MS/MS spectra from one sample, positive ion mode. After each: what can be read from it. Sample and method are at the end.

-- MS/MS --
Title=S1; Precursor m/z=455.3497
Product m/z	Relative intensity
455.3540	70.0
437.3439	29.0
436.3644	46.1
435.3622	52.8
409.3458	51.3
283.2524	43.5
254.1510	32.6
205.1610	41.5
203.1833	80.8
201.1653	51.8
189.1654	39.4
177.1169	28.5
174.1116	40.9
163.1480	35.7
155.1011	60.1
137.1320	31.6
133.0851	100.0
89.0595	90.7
Small ions: 163.1480 C12H19+, 137.1320 C10H17+, 89.0595 C4H9O2+. Formula: undetermined. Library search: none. Elutes at 7.5 min.

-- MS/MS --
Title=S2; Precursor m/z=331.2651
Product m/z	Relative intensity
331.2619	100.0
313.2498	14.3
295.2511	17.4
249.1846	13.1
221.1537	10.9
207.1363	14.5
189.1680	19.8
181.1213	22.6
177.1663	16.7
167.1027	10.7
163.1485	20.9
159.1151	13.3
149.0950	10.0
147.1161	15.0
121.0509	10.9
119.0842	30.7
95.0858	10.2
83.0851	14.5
Small ions: 163.1485 C12H19+, 121.0509 C5H5N4+, 95.0858 C7H11+, 83.0851 C6H11+. Formula: undetermined. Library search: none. Elutes at 7.6 min.

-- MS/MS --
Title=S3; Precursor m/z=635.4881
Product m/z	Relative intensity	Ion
613.3461	8.9
497.2686	6.3
375.2887	11.0	C24H39O3+
373.2740	20.5	C24H37O3+
358.2846	7.9
357.2789	76.3	C24H37O2+
356.2650	7.5
355.2626	14.6
337.2605	6.3
245.2118	18.4	C14H29O3+
229.2016	6.0
228.2029	10.9
227.2013	100.0	C14H27O2+
215.1809	6.6
209.1904	13.8	C14H25O+
191.1791	13.3	C14H23+
135.1185	14.4
121.1001	7.3
Tentative composition C38H67O7+. Elutes at 5.5 min.

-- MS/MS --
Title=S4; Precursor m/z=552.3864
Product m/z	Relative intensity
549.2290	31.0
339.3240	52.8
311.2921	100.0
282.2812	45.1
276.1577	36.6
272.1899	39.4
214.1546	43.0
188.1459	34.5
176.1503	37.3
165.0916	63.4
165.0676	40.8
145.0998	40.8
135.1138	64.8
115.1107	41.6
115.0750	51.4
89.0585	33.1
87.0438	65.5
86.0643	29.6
Small ions: 115.0750 C6H11O2+, 87.0438 C4H7O2+. Formula: undetermined. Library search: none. Elutes at 8.5 min.

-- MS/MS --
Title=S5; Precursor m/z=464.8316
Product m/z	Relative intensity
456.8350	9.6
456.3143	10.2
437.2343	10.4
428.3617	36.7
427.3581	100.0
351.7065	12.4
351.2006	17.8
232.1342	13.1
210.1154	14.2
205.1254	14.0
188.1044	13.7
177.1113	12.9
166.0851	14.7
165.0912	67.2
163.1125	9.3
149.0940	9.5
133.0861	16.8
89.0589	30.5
Small ions: 165.0912 C10H13O2+. Formula: undetermined. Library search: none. Elutes at 7.5 min.

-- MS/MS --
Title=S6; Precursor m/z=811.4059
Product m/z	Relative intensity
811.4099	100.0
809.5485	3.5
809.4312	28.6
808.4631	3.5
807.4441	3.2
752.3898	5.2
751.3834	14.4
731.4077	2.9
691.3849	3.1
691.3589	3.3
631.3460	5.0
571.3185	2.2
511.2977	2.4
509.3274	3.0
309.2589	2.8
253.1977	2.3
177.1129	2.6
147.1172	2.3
Tentative composition C39H64NaO16+. This scan alone may not settle the call. Elutes at 6.8 min.

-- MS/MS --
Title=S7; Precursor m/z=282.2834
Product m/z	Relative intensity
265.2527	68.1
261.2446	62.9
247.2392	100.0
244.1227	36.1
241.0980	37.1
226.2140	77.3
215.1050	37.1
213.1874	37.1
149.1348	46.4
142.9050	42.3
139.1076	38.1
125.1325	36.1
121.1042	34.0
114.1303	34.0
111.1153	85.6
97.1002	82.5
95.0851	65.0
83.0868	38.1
Formula: undetermined. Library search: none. Elutes at 7.3 min.

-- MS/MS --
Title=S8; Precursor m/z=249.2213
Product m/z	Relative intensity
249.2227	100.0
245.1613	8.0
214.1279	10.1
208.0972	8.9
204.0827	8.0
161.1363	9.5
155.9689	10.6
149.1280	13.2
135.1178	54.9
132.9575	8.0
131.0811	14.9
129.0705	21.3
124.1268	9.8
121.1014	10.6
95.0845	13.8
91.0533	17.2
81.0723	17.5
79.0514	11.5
Small ions: 121.1014 C9H13+. Formula: undetermined. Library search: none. Elutes at 5.3 min.

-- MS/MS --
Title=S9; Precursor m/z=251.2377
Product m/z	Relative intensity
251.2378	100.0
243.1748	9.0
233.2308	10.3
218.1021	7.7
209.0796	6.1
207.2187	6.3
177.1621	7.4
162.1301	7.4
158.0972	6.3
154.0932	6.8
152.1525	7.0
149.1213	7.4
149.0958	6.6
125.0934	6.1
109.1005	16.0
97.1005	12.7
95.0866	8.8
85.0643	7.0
Tentative composition C17H31O+. Elutes at 5.9 min.

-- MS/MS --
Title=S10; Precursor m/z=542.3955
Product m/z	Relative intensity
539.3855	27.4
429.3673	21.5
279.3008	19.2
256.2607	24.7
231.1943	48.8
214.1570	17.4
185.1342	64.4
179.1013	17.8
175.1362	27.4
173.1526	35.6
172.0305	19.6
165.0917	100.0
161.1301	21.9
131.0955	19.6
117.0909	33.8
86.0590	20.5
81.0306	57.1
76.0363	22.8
Small ions: 117.0909 C6H13O2+. Formula: undetermined. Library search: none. Elutes at 8.5 min.

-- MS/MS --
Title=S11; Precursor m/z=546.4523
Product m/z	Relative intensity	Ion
543.3677	12.8
457.3063	7.4
339.3448	8.6
284.7017	7.6
248.8564	9.0
233.1696	13.1
221.1615	9.3
219.1734	7.6	C15H23O+
205.1212	23.8	C13H17O2+
195.8089	13.3
185.1320	7.8	C14H17+
173.1528	16.4	C10H21O2+
167.1736	7.4
165.0905	100.0	C10H13O2+
116.0708	37.8	C5H10NO2+
115.1116	11.2	C7H15O+
86.0590	14.5	C4H8NO+
81.0298	15.9
Tentative composition C34H60NO4+. Elutes at 8.5 min.

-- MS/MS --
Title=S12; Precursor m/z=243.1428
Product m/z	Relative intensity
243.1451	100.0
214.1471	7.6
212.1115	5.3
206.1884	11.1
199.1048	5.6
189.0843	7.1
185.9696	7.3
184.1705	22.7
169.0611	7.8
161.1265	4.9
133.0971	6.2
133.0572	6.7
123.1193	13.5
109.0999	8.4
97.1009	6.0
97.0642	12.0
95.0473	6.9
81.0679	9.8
Small ions: 97.1009 C7H13+. Formula: undetermined. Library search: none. Elutes at 5.3 min.

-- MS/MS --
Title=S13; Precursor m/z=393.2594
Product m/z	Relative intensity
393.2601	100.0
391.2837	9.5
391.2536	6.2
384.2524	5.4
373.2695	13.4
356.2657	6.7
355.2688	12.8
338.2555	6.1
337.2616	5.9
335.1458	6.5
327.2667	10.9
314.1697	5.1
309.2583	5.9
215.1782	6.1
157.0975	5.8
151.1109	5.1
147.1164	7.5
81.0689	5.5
Small ions: 157.0975 C7H13N2O2+, 147.1164 C11H15+. Formula: undetermined. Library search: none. Elutes at 4.9 min.

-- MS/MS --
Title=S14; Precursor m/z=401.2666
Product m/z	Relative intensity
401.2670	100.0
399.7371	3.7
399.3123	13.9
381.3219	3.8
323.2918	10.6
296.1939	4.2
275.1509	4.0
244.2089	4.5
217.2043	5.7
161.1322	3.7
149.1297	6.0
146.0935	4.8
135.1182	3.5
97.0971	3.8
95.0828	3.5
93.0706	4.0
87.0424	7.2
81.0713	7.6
Tentative composition C23H38NaO4+. This ion alone may not settle the call. Elutes at 7.3 min.

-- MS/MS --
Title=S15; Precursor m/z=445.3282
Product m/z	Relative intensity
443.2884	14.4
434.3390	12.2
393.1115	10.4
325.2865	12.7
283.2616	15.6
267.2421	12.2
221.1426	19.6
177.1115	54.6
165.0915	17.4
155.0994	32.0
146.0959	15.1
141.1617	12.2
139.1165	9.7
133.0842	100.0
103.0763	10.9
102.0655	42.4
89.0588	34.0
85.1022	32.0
Small ions: 146.0959 C10H12N+. Formula: undetermined. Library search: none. Elutes at 7.5 min.

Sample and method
Sample origin: Homo sapiens
Mass spectrometer: maXis
Study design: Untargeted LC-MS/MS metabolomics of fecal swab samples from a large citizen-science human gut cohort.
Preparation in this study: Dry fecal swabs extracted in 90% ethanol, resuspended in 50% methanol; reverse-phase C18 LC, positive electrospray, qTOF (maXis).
Material: feces
Extract: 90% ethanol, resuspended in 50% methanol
Study: AmericanGut3K dataset
Keywords: Fecal
Repository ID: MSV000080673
